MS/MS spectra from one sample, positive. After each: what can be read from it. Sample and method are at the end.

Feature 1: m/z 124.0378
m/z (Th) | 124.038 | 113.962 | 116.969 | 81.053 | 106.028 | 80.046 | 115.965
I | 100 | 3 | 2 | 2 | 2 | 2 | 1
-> Ion formula probably C6H6NO2+. A better scan would help confirm this. Eluted at 9.1 min.

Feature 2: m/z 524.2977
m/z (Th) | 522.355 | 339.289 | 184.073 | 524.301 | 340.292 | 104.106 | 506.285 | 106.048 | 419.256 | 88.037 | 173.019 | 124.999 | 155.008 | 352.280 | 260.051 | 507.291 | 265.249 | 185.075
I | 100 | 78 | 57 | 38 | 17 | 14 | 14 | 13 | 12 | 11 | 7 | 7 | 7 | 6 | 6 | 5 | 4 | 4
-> The ion is C24H47NO9P+. Likely class: Glycerophospholipids. Eluted at 8.7 min.
Peak formulas, by exact mass: 524.301 precursor; 506.285 C24H45NO8P+ loss of H2O; 419.256 C21H40O6P+; 352.280 C21H38NO3+; 339.289 C21H39O3+; 265.249 C18H33O+; 260.051 C6H15NO8P+; 173.019 C3H10O6P+; 155.008 C3H8O5P+; 124.999 C2H6O4P+; 106.048 C3H8NO3+; 104.106 C5H14NO+; 88.037 C3H6NO2+

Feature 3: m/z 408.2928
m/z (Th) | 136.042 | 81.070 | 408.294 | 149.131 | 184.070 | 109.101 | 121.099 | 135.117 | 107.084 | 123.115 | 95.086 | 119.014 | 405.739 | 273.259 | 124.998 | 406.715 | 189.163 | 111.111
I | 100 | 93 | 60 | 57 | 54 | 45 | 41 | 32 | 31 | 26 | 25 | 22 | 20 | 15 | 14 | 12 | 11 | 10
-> Small ions: 135.117 C10H15+, 109.101 C8H13+, 95.086 C7H11+, 81.070 C6H9+. Eluted at 8.9 min.

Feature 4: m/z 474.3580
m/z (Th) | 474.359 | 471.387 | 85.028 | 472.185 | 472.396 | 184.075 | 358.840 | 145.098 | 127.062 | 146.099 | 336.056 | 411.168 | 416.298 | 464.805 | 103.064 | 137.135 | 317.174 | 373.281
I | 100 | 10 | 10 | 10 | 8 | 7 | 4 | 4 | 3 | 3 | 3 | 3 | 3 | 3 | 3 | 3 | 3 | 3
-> Small ions: 85.028 C4H5O2+. Eluted at 8.9 min.

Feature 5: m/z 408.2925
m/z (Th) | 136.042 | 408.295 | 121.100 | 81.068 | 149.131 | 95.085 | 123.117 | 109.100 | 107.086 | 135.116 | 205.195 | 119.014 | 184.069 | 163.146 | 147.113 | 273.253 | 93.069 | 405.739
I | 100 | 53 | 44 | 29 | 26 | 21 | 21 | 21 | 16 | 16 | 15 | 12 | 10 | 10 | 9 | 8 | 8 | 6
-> Small ions: 135.116 C10H15+, 123.117 C9H15+, 109.100 C8H13+, 107.086 C8H11+, 95.085 C7H11+, 93.069 C7H9+. Eluted at 8.9 min.

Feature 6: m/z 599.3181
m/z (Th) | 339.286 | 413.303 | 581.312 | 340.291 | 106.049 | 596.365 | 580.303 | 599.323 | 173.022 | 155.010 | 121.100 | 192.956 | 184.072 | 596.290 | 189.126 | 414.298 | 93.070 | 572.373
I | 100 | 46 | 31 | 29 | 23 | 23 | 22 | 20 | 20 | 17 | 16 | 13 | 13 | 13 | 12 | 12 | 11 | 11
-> Probably LPI 18:1, C27H51O12P, as [M+H]+. Eluted at 8.8 min.
Peak formulas, by exact mass: 413.303 C20H46O6P+; 339.286 C21H39O3+; 189.126 C13H17O+; 155.010 C3H8O5P+; 121.100 C9H13+; 93.070 C7H9+

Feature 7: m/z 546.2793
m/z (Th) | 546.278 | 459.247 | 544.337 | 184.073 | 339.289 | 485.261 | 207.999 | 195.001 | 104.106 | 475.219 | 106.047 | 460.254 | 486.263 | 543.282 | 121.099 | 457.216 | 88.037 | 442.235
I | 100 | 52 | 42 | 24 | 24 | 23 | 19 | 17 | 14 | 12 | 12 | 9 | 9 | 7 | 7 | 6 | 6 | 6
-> Probably LPS 18:1, C24H46NO9P, as [M+Na]+. Eluted at 8.7 min.
Peak formulas, by exact mass: 546.278 precursor; 485.261 C23H43NaO7P+ loss of CH3NO2; 339.289 C21H39O3+; 195.001 C3H9NaO6P+; 121.099 C9H13+; 104.106 C5H14NO+

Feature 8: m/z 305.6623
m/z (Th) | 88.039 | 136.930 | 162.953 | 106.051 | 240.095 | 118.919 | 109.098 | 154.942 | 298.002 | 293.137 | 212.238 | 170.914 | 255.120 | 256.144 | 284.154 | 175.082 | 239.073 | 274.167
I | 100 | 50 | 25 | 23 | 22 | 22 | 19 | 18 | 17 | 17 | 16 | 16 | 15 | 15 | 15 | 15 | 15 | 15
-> Small ions: 88.039 C3H6NO2+. Eluted at 8.8 min.

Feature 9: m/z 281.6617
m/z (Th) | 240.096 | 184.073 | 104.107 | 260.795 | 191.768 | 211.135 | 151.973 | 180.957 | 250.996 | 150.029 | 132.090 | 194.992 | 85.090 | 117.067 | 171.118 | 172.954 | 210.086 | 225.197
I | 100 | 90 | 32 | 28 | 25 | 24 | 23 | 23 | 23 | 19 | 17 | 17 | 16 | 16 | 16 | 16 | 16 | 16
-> No confident match or formula. Eluted at 9.1 min.

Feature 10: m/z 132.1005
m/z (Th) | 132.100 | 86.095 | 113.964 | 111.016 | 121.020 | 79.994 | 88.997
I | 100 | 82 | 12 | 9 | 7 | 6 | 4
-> [M+H]+ of C6H13NO2; a weak lead is Leucine, CC(C)CC(N)C(=O)O or something close to it. Likely class: Carboxylic acids and derivatives. A better scan would help confirm this. Eluted at 9.0 min.
Peak formulas, by exact mass: 132.100 precursor; 86.095 C5H12N+ loss of CH2O2
Possible structures for C6H13NO2 [M+H]+ (probability): Leucine, CC(C)CC(N)C(=O)O, p=0.51; Isoleucine, CCC(C)C(N)C(=O)O, p=0.06; something else, p=0.43

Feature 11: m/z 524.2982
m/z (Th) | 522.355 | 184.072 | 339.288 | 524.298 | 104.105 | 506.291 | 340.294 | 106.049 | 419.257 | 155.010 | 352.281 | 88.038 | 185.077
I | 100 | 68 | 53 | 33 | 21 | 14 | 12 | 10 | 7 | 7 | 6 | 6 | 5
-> The ion is C24H47NO9P+. Likely class: Glycerophospholipids. Eluted at 8.8 min.
Peak formulas, by exact mass: 524.298 precursor; 352.281 C21H38NO3+; 339.288 C21H39O3+; 184.072 C5H15NO4P+; 155.010 C3H8O5P+; 106.049 C3H8NO3+; 104.105 C5H14NO+; 88.038 C3H6NO2+

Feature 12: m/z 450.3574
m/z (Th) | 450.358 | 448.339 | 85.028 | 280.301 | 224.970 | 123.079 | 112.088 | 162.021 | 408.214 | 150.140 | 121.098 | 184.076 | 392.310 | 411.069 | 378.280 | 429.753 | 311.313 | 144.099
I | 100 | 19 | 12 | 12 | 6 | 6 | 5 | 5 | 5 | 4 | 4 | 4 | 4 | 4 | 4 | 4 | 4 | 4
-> Ion formula probably C27H48NO4+. A better scan would help confirm this. Eluted at 9.0 min.

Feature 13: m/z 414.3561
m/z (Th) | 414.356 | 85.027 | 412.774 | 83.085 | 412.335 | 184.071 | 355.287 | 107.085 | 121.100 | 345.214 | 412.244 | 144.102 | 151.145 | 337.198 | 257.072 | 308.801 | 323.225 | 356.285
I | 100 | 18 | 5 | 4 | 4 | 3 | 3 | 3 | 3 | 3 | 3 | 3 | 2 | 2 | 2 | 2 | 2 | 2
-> Ion formula probably C24H48NO4+. Eluted at 9.0 min.

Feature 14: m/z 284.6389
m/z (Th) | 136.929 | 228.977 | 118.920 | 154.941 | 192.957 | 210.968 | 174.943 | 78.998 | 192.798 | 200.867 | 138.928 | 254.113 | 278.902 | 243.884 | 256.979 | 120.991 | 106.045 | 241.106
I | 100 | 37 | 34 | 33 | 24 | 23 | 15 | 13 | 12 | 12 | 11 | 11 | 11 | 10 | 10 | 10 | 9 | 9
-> Reads as inorganic or metal-containing ion. A better scan would help confirm this. Eluted at 8.7 min.

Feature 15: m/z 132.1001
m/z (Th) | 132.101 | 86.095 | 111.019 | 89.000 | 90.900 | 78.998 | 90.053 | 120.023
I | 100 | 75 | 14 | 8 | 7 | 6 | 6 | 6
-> Losses from the precursor: CH2O2 to 86.095. Small ions: 90.053 C3H8NO2+, 86.095 C5H12N+. Commonly read as 86.095 (leucine or isoleucine immonium), though other structures fit. Eluted at 9.0 min.

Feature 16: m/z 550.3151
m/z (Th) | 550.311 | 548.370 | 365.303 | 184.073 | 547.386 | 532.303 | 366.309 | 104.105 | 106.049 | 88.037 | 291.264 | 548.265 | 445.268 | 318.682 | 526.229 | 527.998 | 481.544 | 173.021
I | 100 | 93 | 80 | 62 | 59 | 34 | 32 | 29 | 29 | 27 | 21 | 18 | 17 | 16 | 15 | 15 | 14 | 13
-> The ion is C26H49NO9P+. A better scan would help confirm this. Eluted at 9.0 min.

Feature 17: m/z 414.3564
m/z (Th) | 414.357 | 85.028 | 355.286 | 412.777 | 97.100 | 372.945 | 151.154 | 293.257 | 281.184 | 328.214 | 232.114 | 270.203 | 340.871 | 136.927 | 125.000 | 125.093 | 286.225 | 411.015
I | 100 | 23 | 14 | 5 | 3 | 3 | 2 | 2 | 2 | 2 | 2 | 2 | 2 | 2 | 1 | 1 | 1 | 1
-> Ion formula probably C24H48NO4+. Likely class: Fatty Acyls. Eluted at 9.0 min.
Peak formulas, by exact mass: 414.357 precursor; 270.203 C15H28NO3+; 97.100 C7H13+; 85.028 C4H5O2+

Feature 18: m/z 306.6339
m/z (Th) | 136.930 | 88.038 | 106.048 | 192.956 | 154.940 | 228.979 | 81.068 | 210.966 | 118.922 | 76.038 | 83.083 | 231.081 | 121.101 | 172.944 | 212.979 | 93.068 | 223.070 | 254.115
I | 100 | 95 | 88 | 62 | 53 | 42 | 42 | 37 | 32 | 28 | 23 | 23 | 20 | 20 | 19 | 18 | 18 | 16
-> Small ions: 106.048 C3H8NO3+, 88.038 C3H6NO2+, 76.038 C2H6NO2+. Eluted at 8.8 min.

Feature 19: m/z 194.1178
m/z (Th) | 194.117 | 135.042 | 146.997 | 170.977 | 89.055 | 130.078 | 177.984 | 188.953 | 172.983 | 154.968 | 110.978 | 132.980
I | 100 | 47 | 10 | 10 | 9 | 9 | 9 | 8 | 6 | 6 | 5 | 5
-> Ion formula probably C11H16NO2+. Eluted at 9.0 min.

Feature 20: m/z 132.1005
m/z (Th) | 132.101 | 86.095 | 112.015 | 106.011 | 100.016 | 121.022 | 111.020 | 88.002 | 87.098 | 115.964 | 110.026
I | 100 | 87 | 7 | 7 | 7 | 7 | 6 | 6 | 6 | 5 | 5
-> [M+H]+ of C6H13NO2; a weak lead is Leucine, CC(C)CC(N)C(=O)O or something close to it. Likely class: Carboxylic acids and derivatives. A better scan would help confirm this. Eluted at 9.0 min.
Peak formulas, by exact mass: 132.101 precursor; 86.095 C5H12N+ loss of CH2O2
Possible structures for C6H13NO2 [M+H]+ (probability): Leucine, CC(C)CC(N)C(=O)O, p=0.54; Isoleucine, CCC(C)C(N)C(=O)O, p=0.07; something else, p=0.39

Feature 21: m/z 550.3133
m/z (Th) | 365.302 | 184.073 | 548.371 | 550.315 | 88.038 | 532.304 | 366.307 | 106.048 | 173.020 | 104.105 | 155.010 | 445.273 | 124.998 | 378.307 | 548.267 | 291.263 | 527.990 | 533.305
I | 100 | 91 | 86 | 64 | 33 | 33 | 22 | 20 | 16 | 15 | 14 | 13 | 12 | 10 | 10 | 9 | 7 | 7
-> A weak lead: LPS 20:2, C26H48NO9P, [M+H]+. Eluted at 8.9 min.
Peak formulas, by exact mass: 550.315 precursor; 532.304 C26H47NO8P+ loss of H2O; 365.302 C23H41O3+; 184.073 C5H15NO4P+; 173.020 C3H10O6P+; 155.010 C3H8O5P+; 124.998 C2H6O4P+; 106.048 C3H8NO3+; 104.105 C5H14NO+; 88.038 C3H6NO2+

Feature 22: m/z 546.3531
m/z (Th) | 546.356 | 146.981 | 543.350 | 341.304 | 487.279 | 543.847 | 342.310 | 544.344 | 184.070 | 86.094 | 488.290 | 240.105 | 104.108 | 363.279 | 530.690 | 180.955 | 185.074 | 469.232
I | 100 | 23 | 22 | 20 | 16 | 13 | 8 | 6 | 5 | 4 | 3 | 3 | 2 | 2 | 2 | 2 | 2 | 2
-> Losses from the precursor: C3H9N to 487.279. Eluted at 9.1 min.

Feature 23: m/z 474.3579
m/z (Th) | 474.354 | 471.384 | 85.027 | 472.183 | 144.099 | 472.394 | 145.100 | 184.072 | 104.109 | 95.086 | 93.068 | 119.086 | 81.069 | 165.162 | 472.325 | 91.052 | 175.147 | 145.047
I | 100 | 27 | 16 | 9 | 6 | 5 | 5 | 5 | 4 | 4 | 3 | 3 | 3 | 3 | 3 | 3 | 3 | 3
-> Ion formula probably C29H48NO4+. A better scan would help confirm this. Eluted at 8.9 min.

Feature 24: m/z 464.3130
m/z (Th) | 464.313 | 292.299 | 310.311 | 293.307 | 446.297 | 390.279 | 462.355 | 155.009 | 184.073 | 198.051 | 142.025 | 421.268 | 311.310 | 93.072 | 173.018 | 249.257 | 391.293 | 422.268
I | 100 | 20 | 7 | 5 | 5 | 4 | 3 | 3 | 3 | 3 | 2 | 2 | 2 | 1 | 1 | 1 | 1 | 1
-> Probably LPE O-18:2, C23H46NO6P, as [M+H]+. Eluted at 8.8 min.
Peak formulas, by exact mass: 464.313 precursor; 446.297 C23H45NO5P+ loss of H2O; 421.268 C21H42O6P+ loss of C2H5N; 391.293 C21H44O4P+ loss of C2H3NO2; 310.311 C20H40NO+; 292.299 C20H38N+; 249.257 C18H33+; 198.051 C5H13NO5P+; 155.009 C3H8O5P+; 142.025 C2H9NO4P+

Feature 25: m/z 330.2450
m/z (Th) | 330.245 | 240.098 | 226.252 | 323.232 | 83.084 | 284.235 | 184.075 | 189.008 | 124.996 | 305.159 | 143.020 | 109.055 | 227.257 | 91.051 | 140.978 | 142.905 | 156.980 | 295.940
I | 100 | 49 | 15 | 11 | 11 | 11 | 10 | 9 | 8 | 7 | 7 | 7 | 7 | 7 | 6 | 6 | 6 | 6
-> Small ions: 83.084 C6H11+. Eluted at 9.1 min.

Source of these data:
Organism: Mus musculus
Instrument: maXis
Study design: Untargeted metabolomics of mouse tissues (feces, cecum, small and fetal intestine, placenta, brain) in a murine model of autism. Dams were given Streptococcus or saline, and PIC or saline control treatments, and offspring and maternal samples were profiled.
Data set: CalTech murine model autism study
MassIVE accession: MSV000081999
